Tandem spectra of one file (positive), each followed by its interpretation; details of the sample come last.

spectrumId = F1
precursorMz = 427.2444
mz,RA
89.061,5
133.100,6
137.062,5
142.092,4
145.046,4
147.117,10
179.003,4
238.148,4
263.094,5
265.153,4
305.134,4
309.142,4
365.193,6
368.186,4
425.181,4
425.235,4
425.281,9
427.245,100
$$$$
The ion is C24H36NaO5+. This ion alone may not settle the call. It comes off at 2.9 min.

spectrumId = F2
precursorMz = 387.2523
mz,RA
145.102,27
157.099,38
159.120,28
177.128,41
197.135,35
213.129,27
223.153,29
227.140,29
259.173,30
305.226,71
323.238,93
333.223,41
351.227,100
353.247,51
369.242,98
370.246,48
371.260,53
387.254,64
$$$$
Peaks explained: 369.242 C24H33O3+, 323.238 C23H31O+, 305.226 C23H29+, 177.128 C12H17O+. The ion is C24H35O4+. It comes off at 2.9 min.

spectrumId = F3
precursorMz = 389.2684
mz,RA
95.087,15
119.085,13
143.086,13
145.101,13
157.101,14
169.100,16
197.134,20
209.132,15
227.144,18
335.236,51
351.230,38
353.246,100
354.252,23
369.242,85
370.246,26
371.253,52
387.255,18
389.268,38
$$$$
Assigned ions: 353.246 C24H33O2+, 335.236 C24H31O+, 209.132 C16H17+, 169.100 C13H13+, 157.101 C12H13+, 119.085 C9H11+. The ion is C24H37O4+. It comes off at 3.0 min.

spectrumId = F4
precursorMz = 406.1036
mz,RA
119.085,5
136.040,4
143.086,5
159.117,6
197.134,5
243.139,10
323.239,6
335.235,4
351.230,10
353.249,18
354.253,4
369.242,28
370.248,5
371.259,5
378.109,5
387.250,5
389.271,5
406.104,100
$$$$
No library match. No formula scored well. Precursor loses CO to 378.109. Fragments with one fitting formula: 159.117 C12H15+, 143.086 C11H11+, 119.085 C9H11+. It comes off at 3.0 min.

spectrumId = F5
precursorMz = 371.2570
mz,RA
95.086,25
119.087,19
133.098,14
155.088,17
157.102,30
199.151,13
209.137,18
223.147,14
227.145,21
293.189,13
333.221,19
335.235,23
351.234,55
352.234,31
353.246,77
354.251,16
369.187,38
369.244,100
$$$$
Assigned ions: 353.246 C24H33O2+, 157.102 C12H13+, 95.086 C7H11+. The ion is C24H35O3+. It comes off at 3.0 min.

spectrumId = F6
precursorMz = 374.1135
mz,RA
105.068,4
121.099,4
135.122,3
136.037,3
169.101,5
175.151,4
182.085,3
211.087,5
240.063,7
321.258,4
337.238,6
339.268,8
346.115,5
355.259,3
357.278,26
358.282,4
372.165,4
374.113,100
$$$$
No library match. No formula scored well. Fragments with one fitting formula: 169.101 C13H13+. It comes off at 3.7 min.

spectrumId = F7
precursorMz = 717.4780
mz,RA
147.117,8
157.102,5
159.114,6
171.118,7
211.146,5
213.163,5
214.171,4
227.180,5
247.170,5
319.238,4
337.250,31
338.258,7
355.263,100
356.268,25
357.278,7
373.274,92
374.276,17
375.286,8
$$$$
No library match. No formula scored well. Fragments with one fitting formula: 171.118 C13H15+, 157.102 C12H13+, 147.117 C11H15+. It comes off at 3.7 min.

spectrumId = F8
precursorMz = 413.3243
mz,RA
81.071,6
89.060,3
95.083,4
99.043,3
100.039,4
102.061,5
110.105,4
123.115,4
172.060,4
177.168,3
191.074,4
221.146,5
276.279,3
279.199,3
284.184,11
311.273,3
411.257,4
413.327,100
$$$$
The ion is C22H46NaO5+. This ion alone may not settle the call. It comes off at 5.6 min.

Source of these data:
Species: Homo sapiens
Instrument: maXis
Extract: 90% ethanol
Method: RP C18 LC-MS/MS positive, maXis qTOF
Material: feces (swab extract)
Study: AMG 500 antibiotics 09222016
